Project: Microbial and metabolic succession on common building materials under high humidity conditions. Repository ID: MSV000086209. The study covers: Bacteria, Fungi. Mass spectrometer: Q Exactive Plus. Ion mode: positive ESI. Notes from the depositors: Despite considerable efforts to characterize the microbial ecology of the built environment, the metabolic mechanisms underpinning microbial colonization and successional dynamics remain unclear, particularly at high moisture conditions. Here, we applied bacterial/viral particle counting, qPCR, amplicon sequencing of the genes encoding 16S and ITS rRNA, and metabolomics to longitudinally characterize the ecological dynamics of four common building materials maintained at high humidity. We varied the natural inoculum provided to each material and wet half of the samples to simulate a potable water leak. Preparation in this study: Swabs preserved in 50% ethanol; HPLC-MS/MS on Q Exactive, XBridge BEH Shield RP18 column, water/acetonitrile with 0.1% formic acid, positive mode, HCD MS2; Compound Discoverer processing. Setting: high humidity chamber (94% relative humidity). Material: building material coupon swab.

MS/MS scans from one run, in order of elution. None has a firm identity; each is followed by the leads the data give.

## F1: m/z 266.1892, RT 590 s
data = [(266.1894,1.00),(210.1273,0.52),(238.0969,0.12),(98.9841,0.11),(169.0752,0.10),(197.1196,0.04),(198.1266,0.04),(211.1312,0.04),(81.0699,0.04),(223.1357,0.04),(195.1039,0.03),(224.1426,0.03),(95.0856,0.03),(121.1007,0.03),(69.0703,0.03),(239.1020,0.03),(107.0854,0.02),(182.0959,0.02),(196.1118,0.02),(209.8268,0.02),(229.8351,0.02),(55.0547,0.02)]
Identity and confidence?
Ion C19H24N+, likely [M+H]+ of C19H23N; structure open.
Fragment ions: 69.0703 = C5H9+; 81.0699 = C6H9+; 95.0856 = C7H11+; 107.0854 = C8H11+; 121.1007 = C9H13+; 182.0959 = C13H12N+ loss of C6H12; 196.1118 = C14H14N+ loss of C5H10; 210.1273 = C15H16N+ loss of C4H8; 224.1426 = C16H18N+ loss of C3H6; 266.1894 = precursor

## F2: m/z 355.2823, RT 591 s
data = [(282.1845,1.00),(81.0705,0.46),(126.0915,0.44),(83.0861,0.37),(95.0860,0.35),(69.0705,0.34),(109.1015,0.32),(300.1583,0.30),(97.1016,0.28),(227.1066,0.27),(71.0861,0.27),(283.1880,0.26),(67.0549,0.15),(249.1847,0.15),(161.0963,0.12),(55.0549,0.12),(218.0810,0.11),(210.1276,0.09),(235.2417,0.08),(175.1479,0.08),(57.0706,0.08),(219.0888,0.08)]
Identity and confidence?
Ion formula probably C21H39O4+. This scan alone may not settle the call.
Fragment ions: 55.0549 = C4H7+; 57.0706 = C4H9+; 67.0549 = C5H7+; 69.0705 = C5H9+; 71.0861 = C5H11+; 81.0705 = C6H9+; 83.0861 = C6H11+; 95.0860 = C7H11+; 97.1016 = C7H13+; 109.1015 = C8H13+; 161.0963 = C11H13O+; 175.1479 = C13H19+; 235.2417 = C17H31+

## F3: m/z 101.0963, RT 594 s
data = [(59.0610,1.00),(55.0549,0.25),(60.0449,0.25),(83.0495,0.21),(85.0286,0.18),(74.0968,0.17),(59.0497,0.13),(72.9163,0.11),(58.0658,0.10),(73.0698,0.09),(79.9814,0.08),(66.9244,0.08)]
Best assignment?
Ion formula probably C6H13O+. Much of the strong signal is not assigned to this ion.

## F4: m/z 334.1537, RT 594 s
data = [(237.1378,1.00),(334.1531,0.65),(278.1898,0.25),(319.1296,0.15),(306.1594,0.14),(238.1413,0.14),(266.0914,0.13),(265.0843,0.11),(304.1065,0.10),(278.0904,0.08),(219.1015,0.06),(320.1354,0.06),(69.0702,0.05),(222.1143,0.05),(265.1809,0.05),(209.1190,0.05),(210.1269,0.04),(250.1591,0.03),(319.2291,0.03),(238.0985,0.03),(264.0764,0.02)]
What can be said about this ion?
Losses from the precursor: CO to 306.1594, C5H8 to 266.0914. Formula candidates: C20H20N3O2+ (56% of fragment height). The first would be C20H19N3O2 as [M+H]+. Assuming C20H20N3O2+: fragments: 306.1594 C19H20N3O+, 266.0914 C15H12N3O2+, 237.1378 C16H17N2+, 69.0702 C5H9+.

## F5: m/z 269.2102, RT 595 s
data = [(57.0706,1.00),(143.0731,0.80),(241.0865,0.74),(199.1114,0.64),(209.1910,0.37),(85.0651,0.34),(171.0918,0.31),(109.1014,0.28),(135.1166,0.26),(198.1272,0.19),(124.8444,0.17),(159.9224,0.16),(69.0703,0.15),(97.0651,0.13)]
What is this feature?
Ion formula probably C16H29O3+.

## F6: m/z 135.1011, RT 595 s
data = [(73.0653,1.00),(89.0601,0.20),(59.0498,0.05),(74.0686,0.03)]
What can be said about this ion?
[M+H]+ of C6H14O3, probably 2-(2-Ethoxyethoxy)ethanol, CCOCCOCCO. Class: Organooxygen compounds.
Structure candidates for C6H14O3 [M+H]+, most likely first: 2-(2-Ethoxyethoxy)ethanol, CCOCCOCCO, p=80%; something else, p=20%
Fragment ions: 59.0498 = C3H7O+ loss of C3H8O2; 73.0653 = C4H9O+ from *CCOCC; 89.0601 = C4H9O2+ loss of C2H6O

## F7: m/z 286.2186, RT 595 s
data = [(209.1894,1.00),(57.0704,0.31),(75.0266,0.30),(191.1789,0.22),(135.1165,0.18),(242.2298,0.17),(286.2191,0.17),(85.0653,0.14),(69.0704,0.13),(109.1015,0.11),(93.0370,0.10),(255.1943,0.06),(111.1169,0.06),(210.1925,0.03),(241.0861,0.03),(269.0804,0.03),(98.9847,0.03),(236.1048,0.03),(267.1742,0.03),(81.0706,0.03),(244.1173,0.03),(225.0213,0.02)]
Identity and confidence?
Formula candidates: C16H32NOS+ (72% of fragment height). The first would be C16H31NOS as [M+H]+. Assuming C16H32NOS+: assigned ions: 209.1894 C14H25O+, 191.1789 C14H23+, 135.1165 C10H15+, 111.1169 C8H15+, 109.1015 C8H13+, 93.0370 C3H9OS+, 85.0653 C5H9O+, 75.0266 C3H7S+, 69.0704 C5H9+, 57.0704 C4H9+.

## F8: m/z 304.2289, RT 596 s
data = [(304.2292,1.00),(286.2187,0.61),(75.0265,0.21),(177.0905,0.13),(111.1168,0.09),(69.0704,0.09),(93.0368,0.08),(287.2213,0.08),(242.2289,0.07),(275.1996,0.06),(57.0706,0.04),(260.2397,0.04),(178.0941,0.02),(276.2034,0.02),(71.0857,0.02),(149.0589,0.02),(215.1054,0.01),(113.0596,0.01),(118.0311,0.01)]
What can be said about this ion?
Losses from the precursor: H2O to 286.2187. By mass alone: 111.1168 C8H15+, 69.0704 C5H9+, 57.0706 C4H9+. Formula candidates: C16H34NO2S+ (61% of fragment height).

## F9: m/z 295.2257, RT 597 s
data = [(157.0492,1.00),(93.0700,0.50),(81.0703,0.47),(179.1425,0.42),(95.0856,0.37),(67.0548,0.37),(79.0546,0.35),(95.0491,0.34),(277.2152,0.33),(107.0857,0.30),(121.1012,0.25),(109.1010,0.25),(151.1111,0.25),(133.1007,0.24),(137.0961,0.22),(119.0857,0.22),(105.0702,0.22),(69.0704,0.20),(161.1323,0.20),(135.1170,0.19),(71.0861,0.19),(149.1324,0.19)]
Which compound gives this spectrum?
Ion C18H31O3+, likely [M+H]+ of C18H30O3; structure open. Class: Fatty Acyls.
Fragment ions: 67.0548 = C5H7+; 69.0704 = C5H9+; 71.0861 = C5H11+; 79.0546 = C6H7+; 81.0703 = C6H9+; 93.0700 = C7H9+; 95.0491 = C6H7O+; 95.0856 = C7H11+; 105.0702 = C8H9+; 107.0857 = C8H11+; 109.1010 = C8H13+; 119.0857 = C9H11+; 121.1012 = C9H13+; 133.1007 = C10H13+; 135.1170 = C10H15+; 137.0961 = C9H13O+; 149.1324 = C11H17+; 151.1111 = C10H15O+; 161.1323 = C12H17+; 179.1425 = C12H19O+; 277.2152 = C18H29O2+ loss of H2O

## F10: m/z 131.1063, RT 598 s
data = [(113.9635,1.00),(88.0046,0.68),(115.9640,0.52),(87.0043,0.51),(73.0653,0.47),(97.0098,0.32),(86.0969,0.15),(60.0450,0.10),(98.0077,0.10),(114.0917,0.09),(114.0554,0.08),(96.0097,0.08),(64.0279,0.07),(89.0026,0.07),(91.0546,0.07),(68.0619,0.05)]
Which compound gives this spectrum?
By mass alone: 86.0969 C5H12N+, 73.0653 C4H9O+, 60.0450 C2H6NO+.

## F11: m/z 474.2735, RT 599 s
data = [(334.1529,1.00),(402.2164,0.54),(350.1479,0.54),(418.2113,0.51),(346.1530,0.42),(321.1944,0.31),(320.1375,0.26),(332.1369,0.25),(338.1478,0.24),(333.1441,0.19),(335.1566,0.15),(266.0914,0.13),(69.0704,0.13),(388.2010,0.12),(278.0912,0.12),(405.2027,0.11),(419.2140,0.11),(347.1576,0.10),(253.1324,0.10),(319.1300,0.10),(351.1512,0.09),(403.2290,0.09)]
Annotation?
The ion is C29H36N3O3+. This ion alone may not settle the call.

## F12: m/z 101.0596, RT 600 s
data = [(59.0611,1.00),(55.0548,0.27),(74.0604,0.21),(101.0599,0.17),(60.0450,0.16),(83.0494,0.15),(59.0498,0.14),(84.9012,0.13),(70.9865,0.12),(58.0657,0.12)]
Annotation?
The ion is C5H9O2+. Much of the strong signal is not assigned to this ion.

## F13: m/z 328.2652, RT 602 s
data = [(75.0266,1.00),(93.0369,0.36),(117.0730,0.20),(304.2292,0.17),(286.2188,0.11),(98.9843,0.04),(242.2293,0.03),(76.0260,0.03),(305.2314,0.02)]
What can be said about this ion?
Losses from the precursor: C3H6 to 286.2188. Formula candidates: C19H38NOS+ (65% of fragment height).

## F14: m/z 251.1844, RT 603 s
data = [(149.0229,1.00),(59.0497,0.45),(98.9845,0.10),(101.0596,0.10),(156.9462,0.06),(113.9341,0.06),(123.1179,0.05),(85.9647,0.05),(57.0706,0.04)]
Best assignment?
Ion formula probably C12H27O5+. The call may need more than this one scan. Much of the strong signal is not assigned to this ion.

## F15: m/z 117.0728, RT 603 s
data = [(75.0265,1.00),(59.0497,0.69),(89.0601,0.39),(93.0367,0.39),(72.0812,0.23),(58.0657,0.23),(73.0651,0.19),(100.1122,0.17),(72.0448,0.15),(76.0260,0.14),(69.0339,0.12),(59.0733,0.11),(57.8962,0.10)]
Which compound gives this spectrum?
Ion formula probably C6H13S+. This scan alone may not settle the call. Much of the strong signal is not assigned to this ion.
